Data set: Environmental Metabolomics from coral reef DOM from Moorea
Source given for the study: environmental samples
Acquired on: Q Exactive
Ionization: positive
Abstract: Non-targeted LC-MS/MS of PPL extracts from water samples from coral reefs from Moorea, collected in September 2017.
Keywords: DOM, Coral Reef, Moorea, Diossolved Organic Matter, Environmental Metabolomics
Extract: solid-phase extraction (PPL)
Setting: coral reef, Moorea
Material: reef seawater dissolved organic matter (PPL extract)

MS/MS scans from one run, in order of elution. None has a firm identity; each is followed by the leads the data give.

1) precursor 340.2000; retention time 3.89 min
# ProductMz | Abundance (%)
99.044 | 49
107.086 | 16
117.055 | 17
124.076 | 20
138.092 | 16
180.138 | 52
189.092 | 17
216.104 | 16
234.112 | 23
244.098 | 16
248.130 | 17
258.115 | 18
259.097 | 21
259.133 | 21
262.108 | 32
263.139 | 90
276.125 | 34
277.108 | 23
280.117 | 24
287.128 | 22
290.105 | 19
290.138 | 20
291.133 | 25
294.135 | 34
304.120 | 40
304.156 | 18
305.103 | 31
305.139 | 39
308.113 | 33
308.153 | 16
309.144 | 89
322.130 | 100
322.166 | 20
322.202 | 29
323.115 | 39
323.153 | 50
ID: Fragments with one fitting formula: 138.092 C8H12NO+, 124.076 C7H10NO+, 117.055 C5H9O3+, 107.086 C8H11+, 99.044 C5H7O2+. No formula scored well. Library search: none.

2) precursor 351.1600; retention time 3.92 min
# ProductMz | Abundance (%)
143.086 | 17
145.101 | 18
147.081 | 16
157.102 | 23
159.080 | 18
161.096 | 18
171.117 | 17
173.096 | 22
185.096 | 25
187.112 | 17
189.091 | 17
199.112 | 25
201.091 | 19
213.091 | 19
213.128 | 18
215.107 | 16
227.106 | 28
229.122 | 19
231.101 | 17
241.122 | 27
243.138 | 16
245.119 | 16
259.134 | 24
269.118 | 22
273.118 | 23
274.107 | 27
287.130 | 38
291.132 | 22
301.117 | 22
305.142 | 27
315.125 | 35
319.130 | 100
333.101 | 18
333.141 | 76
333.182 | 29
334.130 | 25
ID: Fragments with one fitting formula: 171.117 C13H15+, 157.102 C12H13+, 145.101 C11H13+, 143.086 C11H11+. No formula scored well. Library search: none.

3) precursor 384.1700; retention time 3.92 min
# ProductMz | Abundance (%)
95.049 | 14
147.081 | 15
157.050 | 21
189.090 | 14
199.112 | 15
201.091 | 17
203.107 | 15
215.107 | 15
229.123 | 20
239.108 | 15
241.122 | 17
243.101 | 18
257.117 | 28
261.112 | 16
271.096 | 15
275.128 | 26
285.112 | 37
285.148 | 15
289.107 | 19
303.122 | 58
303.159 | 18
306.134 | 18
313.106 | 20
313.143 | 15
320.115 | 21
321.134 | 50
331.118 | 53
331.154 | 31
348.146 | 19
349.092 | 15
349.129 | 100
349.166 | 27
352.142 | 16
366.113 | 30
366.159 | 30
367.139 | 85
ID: Likely metal adduct ion.

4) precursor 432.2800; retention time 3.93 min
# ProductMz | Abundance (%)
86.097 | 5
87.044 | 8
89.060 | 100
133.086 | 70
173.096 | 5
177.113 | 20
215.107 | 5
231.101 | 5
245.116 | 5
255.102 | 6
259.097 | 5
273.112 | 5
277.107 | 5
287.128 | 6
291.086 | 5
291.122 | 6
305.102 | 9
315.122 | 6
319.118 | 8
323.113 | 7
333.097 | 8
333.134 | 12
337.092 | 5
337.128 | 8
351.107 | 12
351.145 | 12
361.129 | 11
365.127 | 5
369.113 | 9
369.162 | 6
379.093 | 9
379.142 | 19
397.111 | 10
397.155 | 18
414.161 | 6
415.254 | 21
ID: [M+NH4]+ of C18H38O10; probably Nonaethylene glycol, OCCOCCOCCOCCOCCOCCOCCOCCOCCO or a near isomer. Likely class: Organooxygen compounds.
Peaks: m/z 87.044 C4H7O2+ | m/z 89.060 C4H9O2+ | m/z 133.086 C6H13O3+ | m/z 173.096 C12H13O+ | m/z 177.113 C8H17O4+ | m/z 215.107 C14H15O2+ | m/z 231.101 C14H15O3+ | m/z 415.254 C18H39O10+ loss of NH3
Possible structures for C18H38O10 [M+NH4]+ (probability): Nonaethylene glycol, OCCOCCOCCOCCOCCOCCOCCOCCOCCO 0.46 | other 0.54

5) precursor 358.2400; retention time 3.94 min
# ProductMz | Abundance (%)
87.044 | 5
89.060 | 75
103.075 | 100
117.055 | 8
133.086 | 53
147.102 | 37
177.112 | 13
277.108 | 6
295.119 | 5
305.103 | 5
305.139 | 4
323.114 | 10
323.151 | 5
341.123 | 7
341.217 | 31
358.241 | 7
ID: Fragments with one fitting formula: 147.102 C7H15O3+, 133.086 C6H13O3+, 117.055 C5H9O3+, 103.075 C5H11O2+, 89.060 C4H9O2+. Often a marker: 133.086 (polyethylene glycol unit), 89.060 (polyethylene glycol unit); isomers are possible. No formula scored well. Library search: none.

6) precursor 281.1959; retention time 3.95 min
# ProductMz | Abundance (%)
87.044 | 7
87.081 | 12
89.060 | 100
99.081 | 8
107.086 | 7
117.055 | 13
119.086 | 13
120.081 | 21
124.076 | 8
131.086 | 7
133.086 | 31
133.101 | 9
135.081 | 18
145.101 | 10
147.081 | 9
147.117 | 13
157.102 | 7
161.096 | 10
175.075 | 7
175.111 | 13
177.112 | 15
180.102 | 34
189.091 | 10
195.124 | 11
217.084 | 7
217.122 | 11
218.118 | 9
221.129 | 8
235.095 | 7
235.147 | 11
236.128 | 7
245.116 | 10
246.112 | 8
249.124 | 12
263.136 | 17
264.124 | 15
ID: Fragments with one fitting formula: 133.086 C6H13O3+, 124.076 C7H10NO+, 120.081 C8H10N+, 89.060 C4H9O2+, 87.081 C5H11O+. Often a marker: 133.086 (polyethylene glycol unit), 120.081 (phenylalanine immonium), 89.060 (polyethylene glycol unit); isomers are possible. No formula scored well. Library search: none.

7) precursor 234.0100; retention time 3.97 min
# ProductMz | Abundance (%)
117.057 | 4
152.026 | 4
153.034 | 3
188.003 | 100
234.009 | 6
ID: Likely formula C9H9Cl2NO2 ([M+H]+, ion C9H10Cl2NO2+).
Peaks: m/z 152.026 C8H7ClN+ loss of CH3ClO2 | m/z 188.003 C8H8Cl2N+ loss of CH2O2 | m/z 234.009 C9H10Cl2NO2+ precursor
Possible structures for C9H9Cl2NO2 [M+H]+ (probability): 2-amino-3-(2,4-dichlorophenyl)propanoic acid, NC(Cc1ccc(Cl)cc1Cl)C(=O)O 0.16 | 2-amino-3-(3,4-dichlorophenyl)propanoic acid, NC(Cc1ccc(Cl)c(Cl)c1)C(=O)O 0.11 | 2-(2,6-dichlorophenyl)-2-(methylamino)acetic acid, CNC(C(=O)O)c1c(Cl)cccc1Cl 0.03 | other 0.70

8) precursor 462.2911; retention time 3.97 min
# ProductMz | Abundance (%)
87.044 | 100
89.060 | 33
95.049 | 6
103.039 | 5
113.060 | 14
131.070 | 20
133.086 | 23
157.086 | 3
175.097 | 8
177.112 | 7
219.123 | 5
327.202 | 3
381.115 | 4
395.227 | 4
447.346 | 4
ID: Likely formula C19H40O11 ([M+NH4]+, ion C19H44NO11+). Likely class: Organooxygen compounds.
Peaks: m/z 87.044 C4H7O2+ | m/z 89.060 C4H9O2+ | m/z 95.049 C6H7O+ | m/z 103.039 C4H7O3+ | m/z 113.060 C6H9O2+ | m/z 131.070 C6H11O3+ | m/z 133.086 C6H13O3+ | m/z 175.097 C8H15O4+ | m/z 177.112 C8H17O4+ | m/z 219.123 C10H19O5+ | m/z 395.227 C18H35O9+ loss of CH9NO2
Possible structures for C19H40O11 [M+NH4]+ (probability): COC(O)COCCOCCOCCOCCOCCOCCOCCOCCO 0.18 | OCCOCCOCCOCCOCCOCCOCCOCCOCCOCO 0.05 | other 0.77

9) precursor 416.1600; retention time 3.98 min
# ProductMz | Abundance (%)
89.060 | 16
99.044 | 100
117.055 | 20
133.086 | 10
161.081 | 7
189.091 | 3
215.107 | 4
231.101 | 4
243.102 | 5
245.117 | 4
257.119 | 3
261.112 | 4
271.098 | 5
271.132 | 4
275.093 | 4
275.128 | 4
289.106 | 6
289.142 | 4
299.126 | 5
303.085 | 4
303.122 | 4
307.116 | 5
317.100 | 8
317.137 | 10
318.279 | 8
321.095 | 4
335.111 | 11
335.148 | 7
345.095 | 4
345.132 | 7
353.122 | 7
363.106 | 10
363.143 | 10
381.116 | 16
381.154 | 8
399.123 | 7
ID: Fragments with one fitting formula: 133.086 C6H13O3+, 117.055 C5H9O3+, 99.044 C5H7O2+, 89.060 C4H9O2+. Often a marker: 89.060 (polyethylene glycol unit); isomers are possible. No formula scored well. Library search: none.

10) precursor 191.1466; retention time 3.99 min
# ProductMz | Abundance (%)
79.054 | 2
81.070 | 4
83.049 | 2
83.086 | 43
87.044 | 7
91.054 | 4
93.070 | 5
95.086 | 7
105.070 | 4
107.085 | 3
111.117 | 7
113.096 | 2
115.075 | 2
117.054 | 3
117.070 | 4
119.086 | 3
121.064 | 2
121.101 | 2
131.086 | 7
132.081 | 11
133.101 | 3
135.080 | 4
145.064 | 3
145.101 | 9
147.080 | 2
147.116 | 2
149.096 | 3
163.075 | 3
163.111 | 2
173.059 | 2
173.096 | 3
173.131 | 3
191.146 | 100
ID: Best ion formula, uncertain: C10H23OS+. This scan alone may not settle the call.
Peaks: m/z 81.070 C6H9+ loss of C4H14OS | m/z 83.086 C6H11+ loss of C4H12OS | m/z 95.086 C7H11+ loss of C3H12OS | m/z 111.117 C8H15+ loss of C2H8OS | m/z 113.096 C7H13O+ loss of C3H10S | m/z 191.146 C10H23OS+ precursor

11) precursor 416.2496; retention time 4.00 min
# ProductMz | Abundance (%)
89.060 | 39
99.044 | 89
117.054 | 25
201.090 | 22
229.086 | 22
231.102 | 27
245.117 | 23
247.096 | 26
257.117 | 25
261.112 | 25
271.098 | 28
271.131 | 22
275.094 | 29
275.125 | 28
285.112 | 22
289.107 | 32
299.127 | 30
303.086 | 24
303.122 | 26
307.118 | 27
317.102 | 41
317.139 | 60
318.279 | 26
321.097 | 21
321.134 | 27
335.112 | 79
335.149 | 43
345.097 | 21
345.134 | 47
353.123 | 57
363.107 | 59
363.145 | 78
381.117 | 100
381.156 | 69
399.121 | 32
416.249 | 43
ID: Likely formula C17H34O10 ([M+NH4]+, ion C17H38NO10+). Much of the strong signal is not assigned to this ion.

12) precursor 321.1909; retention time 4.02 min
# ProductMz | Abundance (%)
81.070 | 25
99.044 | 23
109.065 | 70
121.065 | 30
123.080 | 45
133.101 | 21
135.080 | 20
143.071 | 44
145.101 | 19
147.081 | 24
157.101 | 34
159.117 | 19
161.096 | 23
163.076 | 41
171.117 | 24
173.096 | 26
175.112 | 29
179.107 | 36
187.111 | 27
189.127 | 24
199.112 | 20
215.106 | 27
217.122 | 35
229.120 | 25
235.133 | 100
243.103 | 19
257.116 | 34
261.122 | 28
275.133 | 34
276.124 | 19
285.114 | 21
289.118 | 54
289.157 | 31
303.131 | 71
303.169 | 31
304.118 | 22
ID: Fragments with one fitting formula: 143.071 C7H11O3+, 121.065 C8H9O+, 109.065 C7H9O+, 99.044 C5H7O2+, 81.070 C6H9+. No formula scored well. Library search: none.

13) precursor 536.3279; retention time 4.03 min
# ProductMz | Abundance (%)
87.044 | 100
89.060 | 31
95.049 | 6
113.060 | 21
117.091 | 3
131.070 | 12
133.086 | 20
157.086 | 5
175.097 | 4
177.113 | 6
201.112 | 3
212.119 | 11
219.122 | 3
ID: Likely formula C22H46O13 ([M+NH4]+, ion C22H50NO13+). Likely class: Organooxygen compounds.
Peaks: m/z 87.044 C4H7O2+ | m/z 89.060 C4H9O2+ | m/z 95.049 C6H7O+ | m/z 113.060 C6H9O2+ | m/z 131.070 C6H11O3+ | m/z 133.086 C6H13O3+ | m/z 157.086 C8H13O3+ | m/z 177.113 C8H17O4+

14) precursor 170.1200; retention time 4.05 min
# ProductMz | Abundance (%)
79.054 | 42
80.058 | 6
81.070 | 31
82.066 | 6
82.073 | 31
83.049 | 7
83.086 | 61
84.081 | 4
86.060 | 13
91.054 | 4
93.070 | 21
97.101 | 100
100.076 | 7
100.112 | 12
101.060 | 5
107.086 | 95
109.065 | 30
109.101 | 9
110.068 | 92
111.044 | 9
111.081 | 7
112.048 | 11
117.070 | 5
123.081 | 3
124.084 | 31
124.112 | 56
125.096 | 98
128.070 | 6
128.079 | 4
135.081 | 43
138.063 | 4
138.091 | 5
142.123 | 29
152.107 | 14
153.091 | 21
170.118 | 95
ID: Likely formula C9H15NO2 ([M+H]+, ion C9H16NO2+).
Peaks: m/z 79.054 C6H7+ loss of C3H9NO2 | m/z 81.070 C6H9+ loss of C3H7NO2 | m/z 82.066 C5H8N+ loss of C4H8O2 | m/z 83.049 C5H7O+ loss of C4H9NO | m/z 83.086 C6H11+ loss of C3H5NO2 | m/z 86.060 C4H8NO+ loss of C5H8O | m/z 93.070 C7H9+ loss of C2H7NO2 | m/z 97.101 C7H13+ loss of C2H3NO2 | m/z 100.076 C5H10NO+ loss of C4H6O | m/z 100.112 C6H14N+ loss of C3H2O2 | m/z 101.060 C5H9O2+ loss of C4H7N | m/z 107.086 C8H11+ loss of CH5NO2 | m/z 109.065 C7H9O+ loss of C2H7NO | m/z 109.101 C8H13+ loss of CH3NO2 | m/z 111.044 C6H7O2+ loss of C3H9N | m/z 111.081 C7H11O+ loss of C2H5NO | m/z 117.070 C9H9+ loss of 2 H2O + NH3 | m/z 124.112 C8H14N+ loss of CH2O2 | m/z 125.096 C8H13O+ loss of CH3NO | m/z 128.070 C6H10NO2+ loss of C3H6 | m/z 135.081 C9H11O+ loss of H2O + NH3 | m/z 138.091 C8H12NO+ loss of CH4O | m/z 142.123 C8H16NO+ loss of CO | m/z 152.107 C9H14NO+ loss of H2O | m/z 153.091 C9H13O2+ loss of NH3 | m/z 170.118 C9H16NO2+ precursor

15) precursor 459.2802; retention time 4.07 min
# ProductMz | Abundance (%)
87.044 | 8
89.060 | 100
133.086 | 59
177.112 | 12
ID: Likely decaethylene glycol, OCCOCCOCCOCCOCCOCCOCCOCCOCCOCCO (C20H42O11, [M+H]+). Likely class: Organooxygen compounds.
Peaks: m/z 87.044 C4H7O2+ | m/z 89.060 C4H9O2+ from *CCOCCO | m/z 133.086 C6H13O3+ from *CCOCCOCCO | m/z 177.112 C8H17O4+ from *CCOCCOCCOCCO
Possible structures for C20H42O11 [M+H]+ (probability): decaethylene glycol, OCCOCCOCCOCCOCCOCCOCCOCCOCCOCCO 0.73 | other 0.27

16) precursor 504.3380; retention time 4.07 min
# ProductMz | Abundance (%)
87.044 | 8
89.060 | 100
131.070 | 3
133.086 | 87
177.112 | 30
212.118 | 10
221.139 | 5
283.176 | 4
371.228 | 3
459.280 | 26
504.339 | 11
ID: Tentatively CCOCCOCCOCCOCCOCCOCCOCCOCCOCCOCCO (C22H46O11, [M+NH4]+). Likely class: Organooxygen compounds.
Peaks: m/z 87.044 C4H7O2+ | m/z 89.060 C4H9O2+ | m/z 133.086 C6H13O3+ | m/z 177.112 C8H17O4+ | m/z 221.139 C10H21O5+ | m/z 459.280 C20H43O11+ loss of C2H7N | m/z 504.339 C22H50NO11+ precursor
Possible structures for C22H46O11 [M+NH4]+ (probability): CCOCCOCCOCCOCCOCCOCCOCCOCCOCCOCCO 0.64 | OCCOCCOCCOCCOCCCCOCCOCCOCCOCCOCCO 0.03 | other 0.33
